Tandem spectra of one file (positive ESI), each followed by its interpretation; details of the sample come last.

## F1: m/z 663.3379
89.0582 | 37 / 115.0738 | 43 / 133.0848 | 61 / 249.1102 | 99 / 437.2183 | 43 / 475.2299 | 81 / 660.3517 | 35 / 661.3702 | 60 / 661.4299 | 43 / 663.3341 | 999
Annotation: Tentative composition C33H52NaO12+. A better scan would help confirm this. RT 5.4 min.

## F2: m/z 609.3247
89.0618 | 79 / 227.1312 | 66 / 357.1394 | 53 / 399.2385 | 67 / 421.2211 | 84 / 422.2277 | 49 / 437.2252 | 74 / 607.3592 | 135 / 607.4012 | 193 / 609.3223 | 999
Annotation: Tentative composition C30H50NaO11+. Another ion of the same compound would help confirm this. RT 5.4 min.

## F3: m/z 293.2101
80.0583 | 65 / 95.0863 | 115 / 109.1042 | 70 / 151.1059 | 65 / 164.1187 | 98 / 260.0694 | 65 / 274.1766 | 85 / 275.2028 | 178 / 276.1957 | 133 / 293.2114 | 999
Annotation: The ion is C18H29O3+. A better scan would help confirm this. RT 5.4 min.

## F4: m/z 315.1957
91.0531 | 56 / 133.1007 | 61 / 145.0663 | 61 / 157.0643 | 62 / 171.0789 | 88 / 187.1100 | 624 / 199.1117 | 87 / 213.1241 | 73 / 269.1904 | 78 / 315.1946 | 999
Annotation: The ion is C20H27O3+. RT 5.5 min.

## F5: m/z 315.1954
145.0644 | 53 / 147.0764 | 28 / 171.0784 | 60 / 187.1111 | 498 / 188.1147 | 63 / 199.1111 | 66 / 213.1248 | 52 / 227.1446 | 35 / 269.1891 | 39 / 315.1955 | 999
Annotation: Tentatively CC(C)c1ccc2c(c1)C(=O)CC1C(C)(C(=O)O)CCCC21C or a related isomer (C20H26O3, [M+H]+). A better scan would help confirm this. Confidence 0.69. RT 5.5 min.
Ranked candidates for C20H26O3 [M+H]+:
- CC(C)c1ccc2c(c1)C(=O)CC1C(C)(C(=O)O)CCCC21C (0.39)
- CC(C)c1ccc2c(c1)C(=O)C(O)C1C(C)(C=O)CCCC21C (0.08)
- not listed (0.53)
Peak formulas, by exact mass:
- m/z 269.1891 C19H25O+ (CH2O2 lost)
- m/z 199.1111 C14H15O+
- m/z 187.1111 C13H15O+
- m/z 145.0644 C10H9O+

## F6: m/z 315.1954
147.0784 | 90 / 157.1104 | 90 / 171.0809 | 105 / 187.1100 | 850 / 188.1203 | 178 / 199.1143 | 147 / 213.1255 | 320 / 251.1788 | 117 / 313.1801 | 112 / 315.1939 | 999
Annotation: The ion is C20H27O3+. RT 5.5 min.

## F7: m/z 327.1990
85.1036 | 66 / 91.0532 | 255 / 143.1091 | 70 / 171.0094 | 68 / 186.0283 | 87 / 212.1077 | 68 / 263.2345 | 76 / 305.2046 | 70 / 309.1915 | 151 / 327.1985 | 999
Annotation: Tentative composition C18H31O3S+. RT 5.5 min.

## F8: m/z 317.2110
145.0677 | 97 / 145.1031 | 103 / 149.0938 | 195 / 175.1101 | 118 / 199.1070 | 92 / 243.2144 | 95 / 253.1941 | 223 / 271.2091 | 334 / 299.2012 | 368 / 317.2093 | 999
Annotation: The ion is C20H29O3+. RT 5.6 min.

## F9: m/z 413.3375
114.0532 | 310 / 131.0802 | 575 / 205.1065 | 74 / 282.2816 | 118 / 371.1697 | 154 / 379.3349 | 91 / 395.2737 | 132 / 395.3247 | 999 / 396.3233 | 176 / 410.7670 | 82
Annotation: Tentative composition C23H45N2O4+. RT 5.6 min.

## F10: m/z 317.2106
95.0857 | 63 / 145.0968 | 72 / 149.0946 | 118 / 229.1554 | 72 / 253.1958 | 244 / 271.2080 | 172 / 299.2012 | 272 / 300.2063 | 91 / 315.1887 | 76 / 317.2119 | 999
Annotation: Ion C20H29O3+, likely [M+H]+ of C20H28O3; structure open. RT 5.6 min.

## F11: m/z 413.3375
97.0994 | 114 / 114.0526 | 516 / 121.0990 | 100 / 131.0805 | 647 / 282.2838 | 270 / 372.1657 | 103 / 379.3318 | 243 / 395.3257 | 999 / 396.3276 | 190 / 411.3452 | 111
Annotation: Tentative composition C23H45N2O4+. RT 5.6 min.

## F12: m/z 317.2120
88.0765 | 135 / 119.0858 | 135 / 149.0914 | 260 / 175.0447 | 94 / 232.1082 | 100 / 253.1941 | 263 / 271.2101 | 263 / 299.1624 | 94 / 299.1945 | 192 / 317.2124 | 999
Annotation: The ion is C20H29O3+. A better scan would help confirm this. RT 5.6 min.

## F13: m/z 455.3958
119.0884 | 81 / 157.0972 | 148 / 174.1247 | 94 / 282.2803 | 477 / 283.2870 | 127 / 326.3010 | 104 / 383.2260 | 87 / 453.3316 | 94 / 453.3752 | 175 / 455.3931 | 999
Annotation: Fragments with one fitting formula: 157.0972 C7H13N2O2+. RT 5.6 min.

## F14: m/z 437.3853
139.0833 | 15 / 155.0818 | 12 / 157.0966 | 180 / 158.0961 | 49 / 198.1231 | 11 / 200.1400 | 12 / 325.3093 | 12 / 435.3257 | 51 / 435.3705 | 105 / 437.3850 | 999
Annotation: Fragments with one fitting formula: 158.0961 C11H12N+. Ranked ion formulas (unconfirmed): C25H49N4O2+ 0.13. RT 5.6 min.

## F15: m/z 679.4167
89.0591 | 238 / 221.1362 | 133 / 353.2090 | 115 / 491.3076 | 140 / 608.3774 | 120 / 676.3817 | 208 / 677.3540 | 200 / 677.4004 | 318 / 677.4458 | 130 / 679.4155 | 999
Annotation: Tentative composition C39H60NaO8+. A better scan would help confirm this. RT 5.6 min.

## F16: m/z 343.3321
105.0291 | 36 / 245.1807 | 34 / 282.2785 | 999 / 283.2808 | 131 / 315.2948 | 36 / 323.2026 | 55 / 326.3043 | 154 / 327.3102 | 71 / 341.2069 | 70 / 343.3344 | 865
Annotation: Mass differences fit NH3 to 326.3043. Ranked ion formulas (unconfirmed): C20H43N2O2+ 0.39. RT 5.6 min.

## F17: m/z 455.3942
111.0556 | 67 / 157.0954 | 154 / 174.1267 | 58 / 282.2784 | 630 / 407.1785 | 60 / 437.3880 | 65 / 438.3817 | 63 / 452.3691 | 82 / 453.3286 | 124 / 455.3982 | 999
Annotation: Fragments with one fitting formula: 174.1267 C12H16N+, 111.0556 C5H7N2O+. RT 5.6 min.

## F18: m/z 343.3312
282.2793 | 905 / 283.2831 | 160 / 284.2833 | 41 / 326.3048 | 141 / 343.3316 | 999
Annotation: Ion C20H43N2O2+, likely [M+H]+ of C20H42N2O2; structure open. A better scan would help confirm this. Confidence 0.76. RT 5.6 min.
Peak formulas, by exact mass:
- m/z 343.3316 precursor
- m/z 326.3048 C20H40NO2+ (NH3 lost)
- m/z 282.2793 C18H36NO+ (C2H7NO lost)

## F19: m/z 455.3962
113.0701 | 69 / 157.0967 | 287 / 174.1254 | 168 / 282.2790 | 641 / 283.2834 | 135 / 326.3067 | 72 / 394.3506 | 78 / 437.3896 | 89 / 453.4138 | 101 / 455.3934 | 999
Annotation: Ranked ion formulas (unconfirmed): C25H51N4O3+ 0.68. The first would be C25H50N4O3 as [M+H]+. If C25H51N4O3+: fragments: 282.2790 C18H36NO+, 157.0967 C7H13N2O2+, 113.0701 C5H9N2O+. RT 5.6 min.

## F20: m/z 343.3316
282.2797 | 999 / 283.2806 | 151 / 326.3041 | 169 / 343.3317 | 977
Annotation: Ion C20H43N2O2+, likely [M+H]+ of C20H42N2O2; structure open. Confidence 0.99. RT 5.6 min.
Ranked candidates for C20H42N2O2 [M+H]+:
- N-[2-(2-hydroxyethylamino)ethyl]hexadecanamide, CCCCCCCCCCCCCCCC(=O)NCCNCCO (0.30)
- CCCCCCCCCCCCCCCC(=O)N(CCN)CCO (in silico) (0.09)
- not listed (0.61)
Peak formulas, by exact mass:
- m/z 343.3317 precursor
- m/z 326.3041 C20H40NO2+ (NH3 lost)
- m/z 282.2797 C18H36NO+ (C2H7NO lost)

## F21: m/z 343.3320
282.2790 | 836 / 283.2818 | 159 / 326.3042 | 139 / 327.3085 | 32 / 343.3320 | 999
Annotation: The ion is C20H43N2O2+. A better scan would help confirm this. Confidence 0.93. RT 5.7 min.
Peak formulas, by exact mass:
- m/z 343.3320 precursor
- m/z 326.3042 C20H40NO2+ (NH3 lost)
- m/z 282.2790 C18H36NO+ (C2H7NO lost)

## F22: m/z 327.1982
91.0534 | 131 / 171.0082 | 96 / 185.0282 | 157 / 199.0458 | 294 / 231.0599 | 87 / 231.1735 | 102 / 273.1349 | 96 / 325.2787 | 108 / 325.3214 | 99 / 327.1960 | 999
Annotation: Fragments with one fitting formula: 91.0534 C7H7+. Often a marker: 91.0534 (benzyl or tropylium); isomers are possible. RT 5.7 min.

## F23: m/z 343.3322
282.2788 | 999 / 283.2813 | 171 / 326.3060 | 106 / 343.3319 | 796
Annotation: Ion C20H43N2O2+, likely [M+H]+ of C20H42N2O2; structure open. Confidence 0.99. RT 5.7 min.
Ranked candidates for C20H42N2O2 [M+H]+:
- N-[2-(2-hydroxyethylamino)ethyl]hexadecanamide, CCCCCCCCCCCCCCCC(=O)NCCNCCO (0.30)
- CCCCCCCCCCCCCCCC(=O)N(CCN)CCO (in silico) (0.09)
- not listed (0.61)
Peak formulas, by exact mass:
- m/z 343.3319 precursor
- m/z 326.3060 C20H40NO2+ (NH3 lost)
- m/z 282.2788 C18H36NO+ (C2H7NO lost)

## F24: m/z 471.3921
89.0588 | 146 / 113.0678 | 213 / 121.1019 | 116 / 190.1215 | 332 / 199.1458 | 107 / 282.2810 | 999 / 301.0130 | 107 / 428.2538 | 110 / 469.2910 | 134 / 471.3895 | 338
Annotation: Not annotated. RT 5.7 min.

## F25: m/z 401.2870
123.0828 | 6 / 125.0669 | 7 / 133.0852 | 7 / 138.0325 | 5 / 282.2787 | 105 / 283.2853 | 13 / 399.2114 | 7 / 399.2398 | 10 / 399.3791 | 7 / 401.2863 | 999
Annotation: Tentative composition C20H42NaO6+. Another ion of the same compound would help confirm this. RT 5.7 min.

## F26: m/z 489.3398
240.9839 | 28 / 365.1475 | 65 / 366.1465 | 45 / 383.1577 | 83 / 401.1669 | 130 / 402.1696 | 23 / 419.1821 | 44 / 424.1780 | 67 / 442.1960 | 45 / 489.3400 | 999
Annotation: The ion is C24H50NaO8+. Another ion of the same compound would help confirm this. RT 5.7 min.

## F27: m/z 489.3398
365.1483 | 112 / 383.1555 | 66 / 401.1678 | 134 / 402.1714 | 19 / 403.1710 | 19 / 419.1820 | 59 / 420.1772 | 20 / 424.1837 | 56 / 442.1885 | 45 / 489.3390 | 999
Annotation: The ion is C24H50NaO8+. Another ion of the same compound would help confirm this. RT 5.7 min.

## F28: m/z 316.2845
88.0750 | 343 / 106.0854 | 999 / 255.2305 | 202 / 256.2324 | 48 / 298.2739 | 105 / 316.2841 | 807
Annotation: [M+H]+ of C18H37NO3; probably N,N-bis(2-hydroxyethyl)tetradecanamide, CCCCCCCCCCCCCC(=O)N(CCO)CCO or a near isomer. Class: Fatty Acyls. Confidence 0.73. RT 5.8 min.
Ranked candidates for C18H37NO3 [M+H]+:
- N,N-bis(2-hydroxyethyl)tetradecanamide, CCCCCCCCCCCCCC(=O)N(CCO)CCO (0.73)
- not listed (0.27)
Peak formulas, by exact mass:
- m/z 316.2841 precursor
- m/z 298.2739 C18H36NO2+ (H2O lost)
- m/z 255.2305 C16H31O2+ (C2H7NO lost)
- m/z 106.0854 C4H12NO2+
- m/z 88.0750 C4H10NO+

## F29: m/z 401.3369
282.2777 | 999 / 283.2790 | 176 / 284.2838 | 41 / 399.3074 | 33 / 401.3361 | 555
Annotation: Ion C22H45N2O4+, likely [M+H]+ of C22H44N2O4; structure open. Class: Carboxylic acids and derivatives. A better scan would help confirm this. Confidence 0.87. RT 5.8 min.
Ranked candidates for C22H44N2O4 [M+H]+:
- CCCCCCCCCCCCCCCC(=O)NCCN(CCO)CC(=O)O (0.47)
- not listed (0.53)
Peak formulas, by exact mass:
- m/z 401.3361 precursor
- m/z 282.2777 C18H36NO+

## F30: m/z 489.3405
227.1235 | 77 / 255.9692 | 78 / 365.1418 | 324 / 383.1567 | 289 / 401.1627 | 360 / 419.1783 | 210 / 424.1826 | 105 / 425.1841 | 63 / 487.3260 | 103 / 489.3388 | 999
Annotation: Tentative composition C24H50NaO8+. Another ion of the same compound would help confirm this. Some main peaks are unassigned, so the spectrum may be mixed. RT 5.8 min.

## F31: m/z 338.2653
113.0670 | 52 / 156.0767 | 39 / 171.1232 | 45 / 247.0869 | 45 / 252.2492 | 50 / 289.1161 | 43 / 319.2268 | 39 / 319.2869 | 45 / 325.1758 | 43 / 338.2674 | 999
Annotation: Tentative composition C18H37NNaO3+. Another ion of the same compound would help confirm this. RT 5.8 min.

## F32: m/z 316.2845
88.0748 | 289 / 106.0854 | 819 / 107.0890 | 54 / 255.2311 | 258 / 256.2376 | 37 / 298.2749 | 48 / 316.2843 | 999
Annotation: [M+H]+ of C18H37NO3; probably N,N-bis(2-hydroxyethyl)tetradecanamide, CCCCCCCCCCCCCC(=O)N(CCO)CCO or a near isomer. Class: Fatty Acyls. Confidence 0.73. RT 5.8 min.
Ranked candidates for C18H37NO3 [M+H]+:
- N,N-bis(2-hydroxyethyl)tetradecanamide, CCCCCCCCCCCCCC(=O)N(CCO)CCO (0.73)
- not listed (0.27)
Peak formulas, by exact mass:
- m/z 316.2843 precursor
- m/z 298.2749 C18H36NO2+ (H2O lost)
- m/z 255.2311 C16H31O2+ (C2H7NO lost)
- m/z 106.0854 C4H12NO2+
- m/z 88.0748 C4H10NO+

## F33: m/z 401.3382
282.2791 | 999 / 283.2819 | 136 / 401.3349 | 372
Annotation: Ion C22H45N2O4+, likely [M+H]+ of C22H44N2O4; structure open. A better scan would help confirm this. Confidence 0.84. RT 5.8 min.
Ranked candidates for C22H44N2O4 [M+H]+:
- CCCCCCCCCCCCCCCC(=O)NCCN(CCO)CC(=O)O (0.42)
- not listed (0.58)
Peak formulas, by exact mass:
- m/z 401.3349 precursor
- m/z 282.2791 C18H36NO+

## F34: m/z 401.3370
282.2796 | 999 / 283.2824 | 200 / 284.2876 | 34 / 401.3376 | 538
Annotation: Tentatively CCCCCCCCCCCCCCCC(=O)NCCN(CCO)CC(=O)O or a related isomer (C22H44N2O4, [M+H]+). Class: Carboxylic acids and derivatives. A better scan would help confirm this. Confidence 0.57. RT 5.8 min.
Ranked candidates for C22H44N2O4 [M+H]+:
- CCCCCCCCCCCCCCCC(=O)NCCN(CCO)CC(=O)O (0.57)
- not listed (0.43)
Peak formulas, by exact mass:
- m/z 401.3376 precursor
- m/z 282.2796 C18H36NO+
